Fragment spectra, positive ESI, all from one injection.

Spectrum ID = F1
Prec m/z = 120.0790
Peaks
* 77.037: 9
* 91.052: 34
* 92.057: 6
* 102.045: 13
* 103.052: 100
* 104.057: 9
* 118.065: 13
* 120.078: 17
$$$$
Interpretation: Precursor loses NH3 to 103.052. Low-mass fragments fit 118.065 C8H8N+. No formula scored well. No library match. RT 0.5 min.

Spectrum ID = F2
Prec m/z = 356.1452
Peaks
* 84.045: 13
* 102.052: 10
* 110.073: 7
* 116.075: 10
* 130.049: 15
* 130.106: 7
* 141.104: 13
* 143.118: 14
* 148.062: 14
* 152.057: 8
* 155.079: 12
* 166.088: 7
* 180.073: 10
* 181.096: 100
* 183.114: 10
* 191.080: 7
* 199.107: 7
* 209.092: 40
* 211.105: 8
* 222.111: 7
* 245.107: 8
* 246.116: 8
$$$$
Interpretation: C15H22N3O7+; most likely C15H21N3O7 as [M+H]+. No structure assigned. A better scan would help confirm this. Confidence 0.78. RT 0.6 min.
Peaks:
- m/z 222.111 C12H16NO3+
- m/z 211.105 C10H15N2O3+
- m/z 209.092 C10H13N2O3+
- m/z 199.107 C9H15N2O3+
- m/z 191.080 C10H11N2O2+
- m/z 181.096 C9H13N2O2+
- m/z 155.079 C7H11N2O2+
- m/z 143.118 C7H15N2O+
- m/z 130.049 C5H8NO3+
- m/z 84.045 C4H6NO+

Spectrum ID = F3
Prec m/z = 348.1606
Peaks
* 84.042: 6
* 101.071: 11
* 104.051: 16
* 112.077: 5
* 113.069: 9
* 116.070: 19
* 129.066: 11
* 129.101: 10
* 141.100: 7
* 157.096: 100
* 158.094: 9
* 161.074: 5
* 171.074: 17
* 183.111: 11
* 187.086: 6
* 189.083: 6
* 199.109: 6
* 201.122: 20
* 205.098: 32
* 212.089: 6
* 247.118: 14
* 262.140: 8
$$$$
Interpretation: C14H26N3O5S+; most likely C14H25N3O5S as [M+H]+. No structure assigned. A better scan would help confirm this. Confidence 0.82. RT 1.0 min.
Chance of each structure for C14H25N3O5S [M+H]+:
- Thr-Met-Pro, CSCCC(NC(=O)C(N)C(C)O)C(=O)N1CCCC1C(=O)O 39%
- none of these 61%
Peaks:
- m/z 262.140 C10H20N3O5+ (C4H6S lost)
- m/z 212.089 C10H14NO4+
- m/z 201.122 C9H17N2O3+
- m/z 187.086 C11H11N2O+
- m/z 183.111 C9H15N2O2+
- m/z 161.074 C6H13N2OS+
- m/z 157.096 C7H13N2O2+
- m/z 129.101 C6H13N2O+
- m/z 129.066 C5H9N2O2+
- m/z 116.070 C5H10NO2+
- m/z 113.069 C5H9N2O+
- m/z 104.051 C4H10NS+
- m/z 101.071 C4H9N2O+

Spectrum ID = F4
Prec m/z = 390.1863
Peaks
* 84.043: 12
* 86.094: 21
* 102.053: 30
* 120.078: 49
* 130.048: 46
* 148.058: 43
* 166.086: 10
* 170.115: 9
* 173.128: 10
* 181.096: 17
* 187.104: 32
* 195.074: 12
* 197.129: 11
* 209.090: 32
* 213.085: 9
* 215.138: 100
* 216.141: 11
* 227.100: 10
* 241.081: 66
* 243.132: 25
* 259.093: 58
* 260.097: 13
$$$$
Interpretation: Tentatively Leu-Glu-Glu, CC(C)CC(N)C(=O)NC(CCC(=O)O)C(=O)NC(CCC(=O)O)C(=O)O or a related isomer (C16H27N3O8, [M+H]+). Confidence 0.51. RT 0.6 min.
Chance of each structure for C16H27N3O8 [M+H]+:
- Leu-Glu-Glu, CC(C)CC(N)C(=O)NC(CCC(=O)O)C(=O)NC(CCC(=O)O)C(=O)O 7%
- Ile-Glu-Glu, CCC(C)C(N)C(=O)NC(CCC(=O)O)C(=O)NC(CCC(=O)O)C(=O)O 5%
- none of these 88%
Peaks:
- m/z 243.132 C11H19N2O4+
- m/z 241.081 C10H13N2O5+
- m/z 227.100 C10H15N2O4+
- m/z 215.138 C10H19N2O3+
- m/z 213.085 C9H13N2O4+
- m/z 209.090 C10H13N2O3+
- m/z 197.129 C10H17N2O2+
- m/z 195.074 C9H11N2O3+
- m/z 181.096 C9H13N2O2+
- m/z 173.128 C8H17N2O2+
- m/z 166.086 C9H12NO2+
- m/z 130.048 C5H8NO3+
- m/z 102.053 C4H8NO2+
- m/z 84.043 C4H6NO+

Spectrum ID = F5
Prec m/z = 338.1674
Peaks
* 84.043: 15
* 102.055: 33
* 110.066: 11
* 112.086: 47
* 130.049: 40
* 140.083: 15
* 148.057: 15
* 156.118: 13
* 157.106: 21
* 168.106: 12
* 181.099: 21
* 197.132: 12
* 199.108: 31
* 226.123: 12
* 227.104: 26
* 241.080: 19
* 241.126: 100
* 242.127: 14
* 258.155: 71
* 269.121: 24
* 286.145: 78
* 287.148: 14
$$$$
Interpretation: Low-mass fragments fit 130.049 C5H8NO3+, 102.055 C4H8NO2+. No formula scored well. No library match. RT 0.7 min.

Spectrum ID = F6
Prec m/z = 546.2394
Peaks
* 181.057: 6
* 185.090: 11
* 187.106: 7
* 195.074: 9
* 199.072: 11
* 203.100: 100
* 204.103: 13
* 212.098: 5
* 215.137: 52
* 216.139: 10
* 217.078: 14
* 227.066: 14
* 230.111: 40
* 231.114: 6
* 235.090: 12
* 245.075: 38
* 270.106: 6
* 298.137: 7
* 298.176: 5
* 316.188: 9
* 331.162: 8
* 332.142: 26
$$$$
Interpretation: C22H36N5O11+; most likely C22H35N5O11 as [M+H]+. No structure assigned. Confidence 0.86. RT 0.9 min.
Chance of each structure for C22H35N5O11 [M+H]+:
- CC(C)C(NC(=O)C(CCC(=O)O)NC(=O)C(N)CC(=O)O)C(=O)N1CCCC1C(=O)NC(CO)C(=O)O (in silico) 13%
- CC(C)C(NC(=O)C(CC(=O)O)NC(=O)C(N)CCC(=O)O)C(=O)N1CCCC1C(=O)NC(CO)C(=O)O (in silico) 4%
- none of these 83%
Peaks:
- m/z 316.188 C19H26NO3+
- m/z 298.176 C14H24N3O4+
- m/z 270.106 C11H16N3O5+
- m/z 245.075 C9H13N2O6+
- m/z 230.111 C9H16N3O4+
- m/z 227.066 C9H11N2O5+
- m/z 215.137 C10H19N2O3+
- m/z 199.072 C8H11N2O4+
- m/z 185.090 C8H13N2O3+

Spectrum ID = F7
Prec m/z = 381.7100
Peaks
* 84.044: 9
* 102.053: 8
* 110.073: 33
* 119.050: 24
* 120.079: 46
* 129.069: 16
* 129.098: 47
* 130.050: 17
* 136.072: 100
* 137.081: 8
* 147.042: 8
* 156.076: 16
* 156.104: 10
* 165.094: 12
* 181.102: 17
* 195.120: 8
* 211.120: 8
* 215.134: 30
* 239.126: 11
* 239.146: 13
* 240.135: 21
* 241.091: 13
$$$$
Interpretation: Low-mass fragments fit 129.069 C10H9+, 84.044 C4H6NO+. No formula scored well. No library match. RT 0.8 min.

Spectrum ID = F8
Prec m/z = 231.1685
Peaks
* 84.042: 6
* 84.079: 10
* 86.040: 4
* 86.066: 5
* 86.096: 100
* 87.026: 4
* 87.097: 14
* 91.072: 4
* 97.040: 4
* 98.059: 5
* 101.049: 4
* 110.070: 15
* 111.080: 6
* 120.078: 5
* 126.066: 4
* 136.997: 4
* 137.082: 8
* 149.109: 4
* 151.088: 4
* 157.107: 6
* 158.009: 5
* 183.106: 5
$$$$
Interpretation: Likely ValylIsoleucine, CCC(C)C(NC(=O)C(N)C(C)C)C(=O)O or a close isomer (C11H22N2O3, [M+H]+). A better scan would help confirm this. Confidence 0.72. RT 0.7 min.
Peaks:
- m/z 111.080 C7H11O+
- m/z 98.059 C5H8NO+
- m/z 97.040 C4H5N2O+
- m/z 86.096 C5H12N+

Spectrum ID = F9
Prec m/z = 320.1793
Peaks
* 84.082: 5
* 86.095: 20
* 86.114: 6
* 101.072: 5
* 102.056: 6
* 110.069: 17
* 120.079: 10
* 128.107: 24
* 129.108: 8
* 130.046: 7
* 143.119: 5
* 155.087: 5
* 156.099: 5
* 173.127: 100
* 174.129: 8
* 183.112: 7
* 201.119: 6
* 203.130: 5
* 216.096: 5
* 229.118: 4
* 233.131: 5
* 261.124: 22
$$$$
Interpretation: C13H26N3O6+; most likely C13H25N3O6 as [M+H]+. No structure assigned. Confidence 0.83. RT 0.5 min.
Peaks:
- m/z 229.118 C10H17N2O4+ (C3H9NO2 lost)
- m/z 216.096 C8H14N3O4+
- m/z 183.112 C9H15N2O2+
- m/z 173.127 C8H17N2O2+
- m/z 143.119 C7H15N2O+
- m/z 128.107 C7H14NO+
- m/z 120.079 C8H10N+
- m/z 102.056 C4H8NO2+
- m/z 86.095 C5H12N+

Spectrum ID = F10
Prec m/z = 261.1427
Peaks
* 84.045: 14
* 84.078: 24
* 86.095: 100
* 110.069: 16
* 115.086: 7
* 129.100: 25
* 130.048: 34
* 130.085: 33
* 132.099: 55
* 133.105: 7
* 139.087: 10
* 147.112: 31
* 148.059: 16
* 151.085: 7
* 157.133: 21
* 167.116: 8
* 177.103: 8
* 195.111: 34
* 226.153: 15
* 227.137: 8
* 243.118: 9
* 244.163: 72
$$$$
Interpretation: Tentative composition C11H21N2O5+. Likely class: Carboxylic acids and derivatives. Confidence 0.60. RT 0.4 min.
Peaks:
- m/z 195.111 C10H15N2O2+ (CH6O3 lost)
- m/z 167.116 C9H15N2O+ (C2H6O4 lost)
- m/z 157.133 C8H17N2O+
- m/z 151.085 C8H11N2O+
- m/z 148.059 C5H10NO4+
- m/z 147.112 C6H15N2O2+
- m/z 139.087 C7H11N2O+
- m/z 130.085 C6H12NO2+
- m/z 130.048 C5H8NO3+
- m/z 115.086 C5H11N2O+
- m/z 86.095 C5H12N+
- m/z 84.045 C4H6NO+

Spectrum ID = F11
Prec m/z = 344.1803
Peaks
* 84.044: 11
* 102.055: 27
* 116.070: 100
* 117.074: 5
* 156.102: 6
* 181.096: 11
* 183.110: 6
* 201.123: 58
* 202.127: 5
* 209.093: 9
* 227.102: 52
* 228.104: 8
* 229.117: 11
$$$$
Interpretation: Tentatively Glu-Val-Pro, CC(C)C(NC(=O)C(N)CCC(=O)O)C(=O)N1CCCC1C(=O)O or a related isomer (C15H25N3O6, [M+H]+). Confidence 0.56. RT 0.6 min.
Chance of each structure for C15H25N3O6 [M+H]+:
- Glu-Val-Pro, CC(C)C(NC(=O)C(N)CCC(=O)O)C(=O)N1CCCC1C(=O)O 56%
- none of these 44%
Peaks:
- m/z 229.117 C10H17N2O4+
- m/z 227.102 C10H15N2O4+
- m/z 201.123 C9H17N2O3+
- m/z 181.096 C9H13N2O2+
- m/z 156.102 C8H14NO2+
- m/z 116.070 C5H10NO2+
- m/z 102.055 C4H8NO2+
- m/z 84.044 C4H6NO+

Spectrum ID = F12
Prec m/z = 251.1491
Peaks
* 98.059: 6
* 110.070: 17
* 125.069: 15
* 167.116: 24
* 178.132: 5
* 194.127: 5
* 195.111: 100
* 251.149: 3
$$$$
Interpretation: C12H19N4O2+; most likely C12H18N4O2 as [M+H]+. No structure assigned. Confidence 0.84. RT 0.5 min.
Chance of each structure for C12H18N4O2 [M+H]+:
- Cyclo(histidyl-leucyl), CC(C)CC1NC(=O)C(Cc2cnc[nH]2)NC1=O 37%
- none of these 63%
Peaks:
- m/z 251.149 C12H19N4O2+ precursor
- m/z 195.111 C10H15N2O2+ (C2H4N2 lost)
- m/z 194.127 C10H16N3O+ (C2H3NO lost)
- m/z 178.132 C10H16N3+ (C2H3NO2 lost)
- m/z 167.116 C9H15N2O+ (C3H4N2O lost)
- m/z 125.069 C6H9N2O+
- m/z 110.070 C5H8N3+
- m/z 98.059 C5H8NO+

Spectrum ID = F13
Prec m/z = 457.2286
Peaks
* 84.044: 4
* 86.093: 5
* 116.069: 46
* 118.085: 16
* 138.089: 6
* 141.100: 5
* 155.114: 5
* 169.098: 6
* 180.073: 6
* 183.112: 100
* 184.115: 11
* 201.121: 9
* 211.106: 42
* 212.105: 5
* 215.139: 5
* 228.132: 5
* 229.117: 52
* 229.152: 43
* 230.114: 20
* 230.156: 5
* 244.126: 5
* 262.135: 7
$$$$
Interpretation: Tentative composition C20H33N4O8+. Another ion of the same compound would help confirm this. Confidence 0.86. RT 1.0 min.
Peaks:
- m/z 244.126 C10H18N3O4+
- m/z 229.152 C11H21N2O3+
- m/z 229.117 C10H17N2O4+
- m/z 228.132 C10H18N3O3+
- m/z 215.139 C10H19N2O3+
- m/z 212.105 C14H14NO+
- m/z 211.106 C10H15N2O3+
- m/z 201.121 C9H17N2O3+
- m/z 183.112 C9H15N2O2+
- m/z 169.098 C8H13N2O2+
- m/z 84.044 C4H6NO+

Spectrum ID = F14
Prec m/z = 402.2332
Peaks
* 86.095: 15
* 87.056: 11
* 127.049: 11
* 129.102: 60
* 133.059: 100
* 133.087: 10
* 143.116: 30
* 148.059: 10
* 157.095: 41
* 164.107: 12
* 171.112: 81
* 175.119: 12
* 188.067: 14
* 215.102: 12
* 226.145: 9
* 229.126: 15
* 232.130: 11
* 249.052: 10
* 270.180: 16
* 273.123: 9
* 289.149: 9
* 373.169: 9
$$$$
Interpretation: C17H32N5O6+; most likely C17H31N5O6 as [M+H]+. No structure assigned. A better scan would help confirm this. Confidence 0.93. RT 1.1 min.
Peaks:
- m/z 289.149 C11H21N4O5+
- m/z 273.123 C15H17N2O3+
- m/z 270.180 C13H24N3O3+
- m/z 232.130 C14H18NO2+
- m/z 215.102 C9H15N2O4+
- m/z 188.067 C6H10N3O4+
- m/z 175.119 C6H15N4O2+
- m/z 171.112 C8H15N2O2+
- m/z 164.107 C10H14NO+
- m/z 148.059 C5H10NO4+
- m/z 133.087 C6H13O3+
- m/z 133.059 C4H9N2O3+
- m/z 129.102 C6H13N2O+
- m/z 127.049 C5H7N2O2+

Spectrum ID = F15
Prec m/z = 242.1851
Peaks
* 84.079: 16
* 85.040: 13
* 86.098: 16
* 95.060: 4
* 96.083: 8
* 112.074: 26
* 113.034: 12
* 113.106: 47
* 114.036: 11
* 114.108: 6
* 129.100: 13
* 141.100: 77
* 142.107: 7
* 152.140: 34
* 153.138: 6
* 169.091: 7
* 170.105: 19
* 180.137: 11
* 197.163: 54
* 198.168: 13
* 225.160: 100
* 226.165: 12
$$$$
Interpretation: C12H24N3O2+; most likely C12H23N3O2 as [M+H]+. No structure assigned. Confidence 0.71. RT 0.7 min.
Chance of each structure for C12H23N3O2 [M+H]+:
- 3-(4-aminobutyl)-6-(2-methylpropyl)piperazine-2,5-dione, CC(C)CC1NC(=O)C(CCCCN)NC1=O 40%
- 3-(4-aminobutyl)-6-[(2S)-butan-2-yl]piperazine-2,5-dione, CCC(C)C1NC(=O)C(CCCCN)NC1=O (in silico) 10%
- none of these 50%
Peaks:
- m/z 225.160 C12H21N2O2+ (NH3 lost)
- m/z 197.163 C11H21N2O+ (CH3NO lost)
- m/z 180.137 C11H18NO+ (CH6N2O lost)
- m/z 153.138 C9H17N2+ (C3H7NO2 lost)
- m/z 129.100 C6H13N2O+
- m/z 113.106 C6H13N2+
- m/z 113.034 C4H5N2O2+
- m/z 112.074 C6H10NO+
- m/z 95.060 C5H7N2+
- m/z 85.040 C3H5N2O+
- m/z 84.079 C5H10N+

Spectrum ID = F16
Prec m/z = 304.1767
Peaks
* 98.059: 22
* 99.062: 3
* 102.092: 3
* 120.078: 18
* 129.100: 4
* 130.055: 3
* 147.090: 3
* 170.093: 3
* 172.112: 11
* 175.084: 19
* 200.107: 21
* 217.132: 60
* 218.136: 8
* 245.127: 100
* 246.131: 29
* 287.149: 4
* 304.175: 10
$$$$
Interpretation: Likely N=C(N)NCCCC1NC(=O)C(Cc2ccccc2)NC1=O or a close isomer (C15H21N5O2, [M+H]+). Likely class: Carboxylic acids and derivatives. Confidence 0.73. RT 1.0 min.
Chance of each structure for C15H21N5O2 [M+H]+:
- N=C(N)NCCCC1NC(=O)C(Cc2ccccc2)NC1=O 73%
- none of these 27%
Peaks:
- m/z 304.175 C15H22N5O2+ precursor
- m/z 287.149 C15H19N4O2+ (NH3 lost)
- m/z 245.127 C14H17N2O2+ (CH5N3 lost)
- m/z 217.132 C13H17N2O+ (C2H5N3O lost)
- m/z 200.107 C13H14NO+
- m/z 172.112 C12H14N+
- m/z 98.059 C5H8NO+

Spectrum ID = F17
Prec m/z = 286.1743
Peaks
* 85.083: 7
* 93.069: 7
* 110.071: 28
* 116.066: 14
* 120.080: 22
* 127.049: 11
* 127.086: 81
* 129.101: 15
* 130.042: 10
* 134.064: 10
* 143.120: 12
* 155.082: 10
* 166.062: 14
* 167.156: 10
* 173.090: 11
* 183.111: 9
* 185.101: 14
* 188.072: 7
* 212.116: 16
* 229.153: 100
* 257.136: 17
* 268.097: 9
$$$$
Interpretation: C13H24N3O4+; most likely C13H23N3O4 as [M+H]+. No structure assigned. A better scan would help confirm this. Confidence 0.78. RT 1.0 min.
Chance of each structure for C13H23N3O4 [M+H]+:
- Gly-Pro-Ile, CCC(C)C(NC(=O)C1CCCN1C(=O)CN)C(=O)O 15%
- Gly-Pro-Leu, CC(C)CC(NC(=O)C1CCCN1C(=O)CN)C(=O)O 11%
- none of these 74%
Peaks:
- m/z 229.153 C11H21N2O3+ (C2H3NO lost)
- m/z 183.111 C9H15N2O2+
- m/z 173.090 C7H13N2O3+
- m/z 155.082 C7H11N2O2+
- m/z 129.101 C6H13N2O+
- m/z 127.086 C6H11N2O+
- m/z 127.049 C5H7N2O2+
- m/z 120.080 C8H10N+
- m/z 110.071 C5H8N3+
- m/z 93.069 C7H9+

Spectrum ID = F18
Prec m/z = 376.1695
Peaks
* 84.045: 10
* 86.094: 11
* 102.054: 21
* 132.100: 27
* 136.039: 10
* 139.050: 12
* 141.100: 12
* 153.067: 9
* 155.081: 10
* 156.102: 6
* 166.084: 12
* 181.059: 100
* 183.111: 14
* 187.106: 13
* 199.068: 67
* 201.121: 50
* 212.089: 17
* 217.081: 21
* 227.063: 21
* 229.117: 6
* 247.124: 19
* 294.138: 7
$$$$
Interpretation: Tentatively Glu-Asp-Leu, CC(C)CC(NC(=O)C(CC(=O)O)NC(=O)C(N)CCC(=O)O)C(=O)O or a related isomer (C15H25N3O8, [M+H]+). Likely class: Polypeptides. Confidence 0.50. RT 0.9 min.
Chance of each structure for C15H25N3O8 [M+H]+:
- Glu-Asp-Leu, CC(C)CC(NC(=O)C(CC(=O)O)NC(=O)C(N)CCC(=O)O)C(=O)O 18%
- Glu-Asp-Ile, CCC(C)C(NC(=O)C(CC(=O)O)NC(=O)C(N)CCC(=O)O)C(=O)O 8%
- none of these 74%
Peaks:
- m/z 229.117 C10H17N2O4+
- m/z 227.063 C9H11N2O5+
- m/z 217.081 C8H13N2O5+
- m/z 212.089 C10H14NO4+
- m/z 201.121 C9H17N2O3+
- m/z 187.106 C8H15N2O3+
- m/z 183.111 C9H15N2O2+
- m/z 181.059 C8H9N2O3+
- m/z 156.102 C8H14NO2+
- m/z 155.081 C7H11N2O2+
- m/z 139.050 C6H7N2O2+
- m/z 136.039 C7H6NO2+
- m/z 132.100 C6H14NO2+
- m/z 102.054 C4H8NO2+
- m/z 84.045 C4H6NO+

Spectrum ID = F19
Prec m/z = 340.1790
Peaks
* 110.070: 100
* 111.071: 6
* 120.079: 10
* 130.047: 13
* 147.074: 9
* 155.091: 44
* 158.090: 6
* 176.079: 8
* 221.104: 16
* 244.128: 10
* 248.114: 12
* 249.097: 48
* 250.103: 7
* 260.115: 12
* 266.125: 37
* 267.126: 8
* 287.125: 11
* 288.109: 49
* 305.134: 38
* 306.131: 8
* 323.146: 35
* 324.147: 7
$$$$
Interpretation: Likely metal adduct ion. Confidence 0.62. RT 1.1 min.

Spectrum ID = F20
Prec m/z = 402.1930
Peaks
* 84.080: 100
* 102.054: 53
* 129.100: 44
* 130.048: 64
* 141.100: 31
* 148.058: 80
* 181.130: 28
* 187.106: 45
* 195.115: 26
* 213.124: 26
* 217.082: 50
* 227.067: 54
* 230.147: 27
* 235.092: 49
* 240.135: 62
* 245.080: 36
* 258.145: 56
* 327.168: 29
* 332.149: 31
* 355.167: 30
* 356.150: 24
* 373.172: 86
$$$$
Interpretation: Precursor loses C2H6O to 356.150. Low-mass fragments fit 102.054 C4H8NO2+, 84.080 C5H10N+. No formula scored well. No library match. RT 0.9 min.

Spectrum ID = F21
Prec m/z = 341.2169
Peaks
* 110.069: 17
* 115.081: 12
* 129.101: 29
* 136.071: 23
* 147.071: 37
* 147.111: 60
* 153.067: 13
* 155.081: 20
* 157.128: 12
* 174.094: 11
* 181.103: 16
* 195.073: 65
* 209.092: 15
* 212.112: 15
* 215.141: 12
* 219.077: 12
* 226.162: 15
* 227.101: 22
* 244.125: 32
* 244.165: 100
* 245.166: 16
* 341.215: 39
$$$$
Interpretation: Composition C16H29N4O4+; not identified further. A better scan would help confirm this. RT 0.5 min.

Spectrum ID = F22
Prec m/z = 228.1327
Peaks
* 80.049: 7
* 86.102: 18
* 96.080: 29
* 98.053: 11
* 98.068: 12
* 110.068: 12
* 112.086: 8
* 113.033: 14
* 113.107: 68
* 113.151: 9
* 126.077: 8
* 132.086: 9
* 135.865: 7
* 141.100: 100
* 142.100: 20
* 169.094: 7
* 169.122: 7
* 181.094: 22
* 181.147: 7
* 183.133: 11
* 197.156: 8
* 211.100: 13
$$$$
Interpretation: C10H18N3O3+; most likely C10H17N3O3 as [M+H]+. No structure assigned. Likely class: Carboxylic acids and derivatives. A better scan would help confirm this. Confidence 0.91. RT 0.8 min.
Chance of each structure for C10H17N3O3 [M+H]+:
- CC(C)CC1NC(=O)C(CC(N)=O)NC1=O 12%
- Cordycedipeptide A, CCC(C)C1NC(=O)C(CC(N)=O)NC1=O 12%
- none of these 76%
Peaks:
- m/z 141.100 C7H13N2O+ (C3H5NO2 lost)
- m/z 113.107 C6H13N2+
- m/z 113.033 C4H5N2O2+
- m/z 112.086 C5H10N3+
- m/z 96.080 C6H10N+
- m/z 80.049 C5H6N+

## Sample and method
Source: Staphylococcus aureus
Acquired on: impact
Run details: method: positive polarity, MS2; strain: D592; time: 3.00 h; medium: RPMI + 10% LB
Title: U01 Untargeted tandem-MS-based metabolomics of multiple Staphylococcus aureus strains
Tags: staphylococcus aureus, Tandem-MS, MS/MS, Untargeted
Repository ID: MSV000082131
